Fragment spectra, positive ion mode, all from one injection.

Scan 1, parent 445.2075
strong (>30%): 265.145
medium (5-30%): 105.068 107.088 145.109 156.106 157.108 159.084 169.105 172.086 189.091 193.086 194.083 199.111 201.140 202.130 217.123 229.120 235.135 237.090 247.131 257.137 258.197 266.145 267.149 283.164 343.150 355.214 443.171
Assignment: Likely dihydrophaseic acid 4-O-glucoside, CC(C=CC1(O)C2(C)COC1(C)CC(OC1OC(CO)C(O)C(O)C1O)C2)=CC(=O)O or a close isomer (C21H32O10, [M+H]+). Estimated probability 0.74. tR 2.5 min.
Structure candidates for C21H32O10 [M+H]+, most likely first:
dihydrophaseic acid 4-O-glucoside, CC(C=CC1(O)C2(C)COC1(C)CC(OC1OC(CO)C(O)C(O)C1O)C2)=CC(=O)O: 0.74
something else: 0.26
Annotated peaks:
355.214 = C19H31O6+
343.150 = C20H23O5+
265.145 = C15H21O4+
257.137 = C13H21O5+
247.131 = C15H19O3+
237.090 = C16H13O2+
235.135 = C14H19O3+
229.120 = C15H17O2+
217.123 = C14H17O2+
199.111 = C14H15O+
193.086 = C11H13O3+
189.091 = C12H13O2+

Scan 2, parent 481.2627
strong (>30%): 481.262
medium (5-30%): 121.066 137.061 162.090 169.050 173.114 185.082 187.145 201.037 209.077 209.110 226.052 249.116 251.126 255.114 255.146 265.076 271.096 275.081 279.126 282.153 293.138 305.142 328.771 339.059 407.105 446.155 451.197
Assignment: Ion formula probably C20H42NaO11+. Another ion of the same compound would help confirm this. tR 2.5 min.

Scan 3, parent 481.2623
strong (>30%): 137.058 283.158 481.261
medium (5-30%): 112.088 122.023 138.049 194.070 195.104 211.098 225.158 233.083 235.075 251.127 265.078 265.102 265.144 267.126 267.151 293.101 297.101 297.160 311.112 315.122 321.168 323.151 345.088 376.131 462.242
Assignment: Ion formula probably C20H42NaO11+. Another ion of the same compound would help confirm this. tR 2.6 min.

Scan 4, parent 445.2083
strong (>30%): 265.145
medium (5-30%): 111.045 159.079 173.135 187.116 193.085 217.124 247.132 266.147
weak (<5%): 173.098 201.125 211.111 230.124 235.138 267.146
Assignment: [M+H]+ of C21H32O10; a weak lead is dihydrophaseic acid 4-O-glucoside, CC(C=CC1(O)C2(C)COC1(C)CC(OC1OC(CO)C(O)C(O)C1O)C2)=CC(=O)O or something close to it. Likely class: Prenol lipids. Estimated probability 0.68. tR 2.6 min.
Structure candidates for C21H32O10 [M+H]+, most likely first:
dihydrophaseic acid 4-O-glucoside, CC(C=CC1(O)C2(C)COC1(C)CC(OC1OC(CO)C(O)C(O)C1O)C2)=CC(=O)O: 0.68
CC1C2(OC3OC(CO)C(O)C(O)C3O)CC34CC(=O)OC3(CC(O)C4C)C1(C)CO2: 0.09
something else: 0.23
Annotated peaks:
267.146 = C11H23O7+
265.145 = C15H21O4+
247.132 = C15H19O3+
217.124 = C14H17O2+
211.111 = C15H15O+
201.125 = C14H17O+
193.085 = C11H13O3+
159.079 = C11H11O+
111.045 = C6H7O2+

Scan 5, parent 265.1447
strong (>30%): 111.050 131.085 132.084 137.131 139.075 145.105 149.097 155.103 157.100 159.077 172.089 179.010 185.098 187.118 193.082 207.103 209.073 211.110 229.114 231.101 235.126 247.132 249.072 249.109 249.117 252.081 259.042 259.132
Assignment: Ion formula probably C15H21O4+. This scan alone may not settle the call. tR 2.6 min.

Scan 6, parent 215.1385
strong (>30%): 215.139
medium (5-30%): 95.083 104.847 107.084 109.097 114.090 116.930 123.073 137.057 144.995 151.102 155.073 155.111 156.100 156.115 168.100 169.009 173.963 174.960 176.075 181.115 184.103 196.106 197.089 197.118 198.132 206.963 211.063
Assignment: Ion formula probably C10H19N2O3+. This scan alone may not settle the call. Some main peaks are unassigned, so the spectrum may be mixed. tR 2.6 min.

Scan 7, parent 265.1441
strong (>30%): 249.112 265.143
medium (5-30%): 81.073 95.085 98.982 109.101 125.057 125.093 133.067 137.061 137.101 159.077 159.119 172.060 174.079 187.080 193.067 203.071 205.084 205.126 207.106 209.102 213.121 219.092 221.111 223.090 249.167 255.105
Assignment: Ion formula probably C15H21O4+. This scan alone may not settle the call. Some main peaks are unassigned, so the spectrum may be mixed. tR 2.6 min.

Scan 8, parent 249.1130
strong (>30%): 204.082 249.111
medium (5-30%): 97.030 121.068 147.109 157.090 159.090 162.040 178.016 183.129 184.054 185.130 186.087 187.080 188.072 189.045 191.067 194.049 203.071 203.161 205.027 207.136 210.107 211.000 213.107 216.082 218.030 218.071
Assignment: Ion formula probably C14H17O4+. This scan alone may not settle the call. Some main peaks are unassigned, so the spectrum may be mixed. tR 2.6 min.

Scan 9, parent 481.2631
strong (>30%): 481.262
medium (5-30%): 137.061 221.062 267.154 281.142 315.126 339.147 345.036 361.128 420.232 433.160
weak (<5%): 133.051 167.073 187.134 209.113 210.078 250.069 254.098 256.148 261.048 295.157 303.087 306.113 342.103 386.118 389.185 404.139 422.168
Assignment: Ion formula probably C20H42NaO11+. Another ion of the same compound would help confirm this. tR 2.7 min.

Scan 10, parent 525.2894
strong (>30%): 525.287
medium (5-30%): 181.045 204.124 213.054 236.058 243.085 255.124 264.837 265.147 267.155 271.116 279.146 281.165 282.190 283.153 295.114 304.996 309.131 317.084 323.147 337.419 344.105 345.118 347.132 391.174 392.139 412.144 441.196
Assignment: Ion formula probably C22H46NaO12+. Another ion of the same compound would help confirm this. tR 2.7 min.

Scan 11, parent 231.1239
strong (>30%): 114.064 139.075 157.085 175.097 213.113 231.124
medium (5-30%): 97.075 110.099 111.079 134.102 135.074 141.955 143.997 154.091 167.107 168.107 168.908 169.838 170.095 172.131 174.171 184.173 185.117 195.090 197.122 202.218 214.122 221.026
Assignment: Ion formula probably C11H19O5+. tR 2.7 min.

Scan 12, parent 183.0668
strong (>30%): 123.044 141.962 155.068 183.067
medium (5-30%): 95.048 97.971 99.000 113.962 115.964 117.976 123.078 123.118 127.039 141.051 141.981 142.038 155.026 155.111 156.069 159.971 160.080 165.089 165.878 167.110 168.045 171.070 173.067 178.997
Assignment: Ion formula probably C9H11O4+. Some main peaks are unassigned, so the spectrum may be mixed. tR 2.7 min.

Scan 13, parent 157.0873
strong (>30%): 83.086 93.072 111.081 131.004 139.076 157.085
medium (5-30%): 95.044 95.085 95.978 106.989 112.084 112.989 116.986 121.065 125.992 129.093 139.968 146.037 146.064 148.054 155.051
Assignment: Ion formula probably C8H13O3+. tR 2.8 min.

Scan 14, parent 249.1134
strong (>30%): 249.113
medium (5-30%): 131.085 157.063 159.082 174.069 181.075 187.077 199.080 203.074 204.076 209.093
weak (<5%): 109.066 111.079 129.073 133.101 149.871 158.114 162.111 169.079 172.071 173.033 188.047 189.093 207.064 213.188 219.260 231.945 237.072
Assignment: Ion formula probably C14H17O4+. tR 2.8 min.

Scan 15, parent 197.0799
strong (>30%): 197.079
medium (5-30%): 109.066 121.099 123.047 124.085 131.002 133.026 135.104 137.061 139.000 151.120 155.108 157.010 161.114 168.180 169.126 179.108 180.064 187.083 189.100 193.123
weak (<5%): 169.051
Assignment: Ion formula probably C10H13O4+. This scan alone may not settle the call. tR 2.8 min.

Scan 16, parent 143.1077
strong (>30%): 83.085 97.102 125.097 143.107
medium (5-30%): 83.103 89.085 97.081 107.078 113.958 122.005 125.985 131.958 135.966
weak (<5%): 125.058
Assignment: Ion C8H15O2+, likely [M+H]+ of C8H14O2; structure open. Estimated probability 0.81. tR 2.8 min.
Structure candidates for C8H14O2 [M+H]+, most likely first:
Cyclohexylacetic acid, O=C(O)CC1CCCCC1: 0.17
CCCC1CCCC(=O)O1: 0.10
6-ethyl-4-methyloxan-2-one, CCC1CC(C)CC(=O)O1: 0.07
gamma-Octanolactone, CCCCC1CCC(=O)O1: 0.03
something else: 0.63
Annotated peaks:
143.107 = C8H15O2+ precursor
125.097 = C8H13O+
97.102 = C7H13+
83.085 = C6H11+

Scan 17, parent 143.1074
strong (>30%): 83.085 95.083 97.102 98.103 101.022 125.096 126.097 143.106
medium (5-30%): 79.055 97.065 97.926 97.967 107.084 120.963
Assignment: Ion C8H15O2+, likely [M+H]+ of C8H14O2; structure open. Estimated probability 0.86. tR 2.8 min.
Structure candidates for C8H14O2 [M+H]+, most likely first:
CCCC1CCCC(=O)O1: 0.17
gamma-Octanolactone, CCCCC1CCC(=O)O1: 0.06
7,7-dimethyloxepan-2-one, CC1(C)CCCCC(=O)O1: 0.06
something else: 0.71
Annotated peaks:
143.106 = C8H15O2+ precursor
125.096 = C8H13O+
107.084 = C8H11+
97.102 = C7H13+
97.065 = C6H9O+
83.085 = C6H11+
79.055 = C6H7+

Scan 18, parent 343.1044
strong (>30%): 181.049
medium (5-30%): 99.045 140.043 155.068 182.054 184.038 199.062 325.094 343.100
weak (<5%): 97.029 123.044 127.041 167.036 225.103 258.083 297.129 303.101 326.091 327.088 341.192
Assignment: Ion formula probably C15H19O9+. Estimated probability 0.67. tR 2.9 min.
Annotated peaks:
343.100 = C15H19O9+ precursor
325.094 = C15H17O8+
199.062 = C9H11O5+
181.049 = C9H9O4+
167.036 = C8H7O4+
127.041 = C6H7O3+
123.044 = C7H7O2+
99.045 = C5H7O2+
97.029 = C5H5O2+

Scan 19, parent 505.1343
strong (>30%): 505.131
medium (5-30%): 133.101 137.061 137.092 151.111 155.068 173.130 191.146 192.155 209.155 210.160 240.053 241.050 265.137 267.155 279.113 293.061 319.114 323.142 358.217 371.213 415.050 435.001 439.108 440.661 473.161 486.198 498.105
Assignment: Ion formula probably C22H26NaO12+. Another ion of the same compound would help confirm this. tR 2.9 min.

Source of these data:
Species: Homo sapiens
MS platform: maXis
Time: 4 months after first collection (Time2)
Extract: ethanol-water (1:1)
Material: phone surface swab
Method: maXis Impact, ESI positive
Study: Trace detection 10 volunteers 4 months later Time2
